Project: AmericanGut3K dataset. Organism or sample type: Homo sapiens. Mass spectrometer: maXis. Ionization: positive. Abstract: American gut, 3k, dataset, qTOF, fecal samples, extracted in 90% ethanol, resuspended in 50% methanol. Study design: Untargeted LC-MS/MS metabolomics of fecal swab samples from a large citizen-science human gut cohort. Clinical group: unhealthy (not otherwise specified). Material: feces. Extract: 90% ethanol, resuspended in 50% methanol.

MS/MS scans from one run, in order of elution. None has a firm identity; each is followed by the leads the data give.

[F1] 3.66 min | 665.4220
# top [above 70% of base peak]
133.0850 [C6H13O3+] 665.4223 [C32H66KO11+ (precursor)]
# high [30-70%]
89.0584 [C4H9O2+] 144.0762 177.1100 [C8H17O4+] 656.9111 657.4116 659.3859 659.8879
# mid [10-30%]
87.0441 [C4H7O2+] 221.1346 232.1301 265.1638 [C12H25O6+] 296.6917
Tentative composition C32H66KO11+. This scan alone may not settle the call. (p = 0.72).
Ranked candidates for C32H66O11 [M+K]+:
CCCCCCCCCCCCOCCOCCOCCOCCOCCOCCOCCOCCOCCOCCO (0.24)
something else (0.76)

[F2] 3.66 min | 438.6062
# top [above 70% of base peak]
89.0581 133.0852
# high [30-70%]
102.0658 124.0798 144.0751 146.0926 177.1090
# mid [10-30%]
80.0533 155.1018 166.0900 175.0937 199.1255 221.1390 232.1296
Low-mass fragments fit 144.0751 C5H10N3O2+, 89.0581 C4H9O2+. Possible markers: 89.0581 (polyethylene glycol unit).

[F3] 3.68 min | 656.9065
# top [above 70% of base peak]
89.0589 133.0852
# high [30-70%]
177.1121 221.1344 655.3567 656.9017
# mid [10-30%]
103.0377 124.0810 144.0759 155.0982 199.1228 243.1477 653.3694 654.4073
Low-mass fragments fit 103.0377 C4H7O3+, 89.0589 C4H9O2+. Possible markers: 89.0589 (polyethylene glycol unit).

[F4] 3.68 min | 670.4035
# top [above 70% of base peak]
133.0856 [C6H13O3+]
# high [30-70%]
89.0589 [C4H9O2+] 177.1107 [C8H17O4+] 221.1371 [C10H21O5+] 667.8994 668.4023
# mid [10-30%]
80.0540 102.0681 155.0967 199.1259 222.1385 243.1523 265.1603 668.8976
Tentative composition C31H60NO14+. This scan alone may not settle the call. (p = 0.70)

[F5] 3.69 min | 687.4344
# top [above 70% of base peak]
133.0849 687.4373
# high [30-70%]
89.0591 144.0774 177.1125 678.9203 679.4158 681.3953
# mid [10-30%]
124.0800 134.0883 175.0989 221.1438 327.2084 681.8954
Low-mass fragments fit 89.0591 C4H9O2+. Possible markers: 89.0591 (polyethylene glycol unit).

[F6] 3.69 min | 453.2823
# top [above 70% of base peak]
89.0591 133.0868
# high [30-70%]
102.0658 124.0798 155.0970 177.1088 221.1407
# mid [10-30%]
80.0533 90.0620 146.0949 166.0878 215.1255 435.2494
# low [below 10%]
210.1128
Low-mass fragments fit 89.0591 C4H9O2+. Possible markers: 89.0591 (polyethylene glycol unit).

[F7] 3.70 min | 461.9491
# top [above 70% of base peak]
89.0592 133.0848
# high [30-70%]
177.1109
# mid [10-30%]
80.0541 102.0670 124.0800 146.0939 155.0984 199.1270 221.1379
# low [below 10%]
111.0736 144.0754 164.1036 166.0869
Low-mass fragments fit 144.0754 C5H10N3O2+, 89.0592 C4H9O2+. Possible markers: 89.0592 (polyethylene glycol unit).

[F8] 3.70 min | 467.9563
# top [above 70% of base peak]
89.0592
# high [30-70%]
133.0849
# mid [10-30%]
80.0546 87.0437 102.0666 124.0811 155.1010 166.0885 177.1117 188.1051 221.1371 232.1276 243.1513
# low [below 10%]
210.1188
Low-mass fragments fit 89.0592 C4H9O2+, 87.0437 C4H7O2+. Possible markers: 89.0592 (polyethylene glycol unit).

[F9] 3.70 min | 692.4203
# top [above 70% of base peak]
89.0585 [C4H9O2+] 133.0854 [C6H13O3+] 177.1110 [C8H17O4+]
# high [30-70%]
221.1369 [C10H21O5+] 689.9099 690.4164
# mid [10-30%]
87.0441 [C4H7O2+] 124.0775 243.1521 287.1838 [C15H27O5+] 309.1924 [C17H27NO4+•] 681.4080 681.8898 690.9068
Tentative composition C34H62NO13+. This scan alone may not settle the call. (p = 0.82)

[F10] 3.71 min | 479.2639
# top [above 70% of base peak]
461.2544 [C26H37O7+ loss of H2O] 479.2654 [C26H39O8+ (precursor)]
# high [30-70%]
133.0853 [C6H13O3+]
# mid [10-30%]
89.0584 [C4H9O2+] 144.0780 225.1268 [C16H17O+] 247.1668 [C16H23O2+] 407.2173 [C26H31O4+ loss of H8O4] 425.2340 443.2445 462.2572
# low [below 10%]
155.0998 177.1089 188.1041
C26H39O8+; most likely C26H38O8 as [M+H]+. No structure assigned. (p = 0.86)

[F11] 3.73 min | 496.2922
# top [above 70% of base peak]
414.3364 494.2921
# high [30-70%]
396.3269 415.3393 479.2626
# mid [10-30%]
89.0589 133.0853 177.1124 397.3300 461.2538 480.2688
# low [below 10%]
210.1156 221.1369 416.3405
Losses from the precursor: NH3 to 479.2626, H2O + NH3 to 461.2538. Low-mass fragments fit 89.0589 C4H9O2+.

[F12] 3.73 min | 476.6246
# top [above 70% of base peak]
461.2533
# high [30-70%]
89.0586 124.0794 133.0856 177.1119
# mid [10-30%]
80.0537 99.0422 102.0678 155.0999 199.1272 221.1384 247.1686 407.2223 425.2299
Low-mass fragments fit 89.0586 C4H9O2+. Possible markers: 89.0586 (polyethylene glycol unit).

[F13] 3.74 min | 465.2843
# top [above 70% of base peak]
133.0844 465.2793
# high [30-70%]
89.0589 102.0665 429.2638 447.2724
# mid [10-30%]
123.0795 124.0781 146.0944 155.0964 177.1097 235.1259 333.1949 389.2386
Tentative composition C26H41O7+.

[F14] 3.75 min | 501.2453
# top [above 70% of base peak]
501.2447 [C26H38NaO8+ (precursor)]
# mid [10-30%]
89.0590 [C4H9O2+] 133.0856 [C6H13O3+] 177.1117 [C8H17O4+] 498.6084
# low [below 10%]
102.0668 166.0902 188.1028 210.1175 221.1388 [C10H21O5+] 232.1279 254.1419 498.9393 499.2737
C26H38NaO8+; most likely C26H38O8 as [M+Na]+. No structure assigned. Another ion of the same compound would help confirm this. (p = 0.83)

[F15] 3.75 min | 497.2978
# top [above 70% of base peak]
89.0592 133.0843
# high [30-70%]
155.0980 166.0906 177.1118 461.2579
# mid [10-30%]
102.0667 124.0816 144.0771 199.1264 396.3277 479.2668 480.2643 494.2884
Tentative composition C23H45O11+. This scan alone may not settle the call. Much of the strong signal is not assigned to this ion.
